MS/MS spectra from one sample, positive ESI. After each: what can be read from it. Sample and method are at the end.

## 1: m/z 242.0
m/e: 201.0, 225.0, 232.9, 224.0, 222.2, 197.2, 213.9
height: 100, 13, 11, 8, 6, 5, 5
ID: Likely inorganic or metal-containing ion. Retention time: 8.1 min. Collision energy 35.

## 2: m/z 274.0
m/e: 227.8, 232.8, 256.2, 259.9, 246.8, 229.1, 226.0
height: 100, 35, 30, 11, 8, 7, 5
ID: Likely inorganic or metal-containing ion. Retention time: 8.0 min. Collision energy 35.

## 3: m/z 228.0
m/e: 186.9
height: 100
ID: Likely inorganic or metal-containing ion. Retention time: 8.5 min. Collision energy 35.

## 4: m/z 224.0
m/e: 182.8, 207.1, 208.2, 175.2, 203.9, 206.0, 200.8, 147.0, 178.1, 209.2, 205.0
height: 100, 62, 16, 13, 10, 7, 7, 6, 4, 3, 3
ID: Likely inorganic or metal-containing ion. A better scan would help confirm this. The spectrum may be mixed. Retention time: 8.3 min. Collision energy 35.

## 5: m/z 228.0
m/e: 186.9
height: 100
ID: Likely inorganic or metal-containing ion. A better scan would help confirm this. Retention time: 8.1 min. Collision energy 35.

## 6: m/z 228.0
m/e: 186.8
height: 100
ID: Likely inorganic or metal-containing ion. Retention time: 8.1 min. Collision energy 35.

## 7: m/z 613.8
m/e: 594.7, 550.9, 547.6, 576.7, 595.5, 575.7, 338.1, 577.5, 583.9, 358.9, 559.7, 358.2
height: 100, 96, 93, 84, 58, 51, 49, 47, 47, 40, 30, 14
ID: Likely inorganic or metal-containing ion. Retention time: 7.8 min. Collision energy 35.

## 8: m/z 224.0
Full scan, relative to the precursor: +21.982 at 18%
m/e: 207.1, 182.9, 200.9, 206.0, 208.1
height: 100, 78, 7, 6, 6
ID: Likely inorganic or metal-containing ion. A better scan would help confirm this. Retention time: 7.9 min. Collision energy 35.

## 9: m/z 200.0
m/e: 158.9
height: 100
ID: Likely inorganic or metal-containing ion. The spectrum may be mixed. Retention time: 8.6 min. Collision energy 35.

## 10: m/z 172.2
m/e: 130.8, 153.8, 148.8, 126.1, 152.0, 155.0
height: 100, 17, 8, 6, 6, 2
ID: Ion formula probably C10H22NO+. Retention time: 8.6 min. Collision energy 35.

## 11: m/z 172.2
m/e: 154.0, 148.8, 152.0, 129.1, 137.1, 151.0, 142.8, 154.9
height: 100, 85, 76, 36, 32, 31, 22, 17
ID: Ion formula probably C10H22NO+. The spectrum may be mixed. Retention time: 8.1 min. Collision energy 35.

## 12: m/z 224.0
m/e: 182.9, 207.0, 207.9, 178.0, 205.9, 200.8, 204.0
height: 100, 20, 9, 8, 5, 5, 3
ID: Likely inorganic or metal-containing ion. The spectrum may be mixed. Retention time: 8.8 min. Collision energy 35.

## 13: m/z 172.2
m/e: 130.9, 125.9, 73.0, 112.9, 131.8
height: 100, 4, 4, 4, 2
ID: Ion formula probably C10H22NO+. Retention time: 8.2 min. Collision energy 35.

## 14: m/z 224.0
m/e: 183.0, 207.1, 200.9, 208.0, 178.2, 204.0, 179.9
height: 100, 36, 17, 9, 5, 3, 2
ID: Likely inorganic or metal-containing ion. A better scan would help confirm this. The spectrum may be mixed. Retention time: 7.9 min. Collision energy 35.

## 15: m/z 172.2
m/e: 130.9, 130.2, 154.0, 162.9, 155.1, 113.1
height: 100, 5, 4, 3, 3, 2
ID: Ion formula probably C10H22NO+. Retention time: 7.7 min. Collision energy 35.

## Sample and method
Listed for the study as a whole: food metagenome, blank sample
Acquired on: LTQ-FT (Thermo Fisher Scientific)
Sample: food: Tofu; organism: food metagenome
Project: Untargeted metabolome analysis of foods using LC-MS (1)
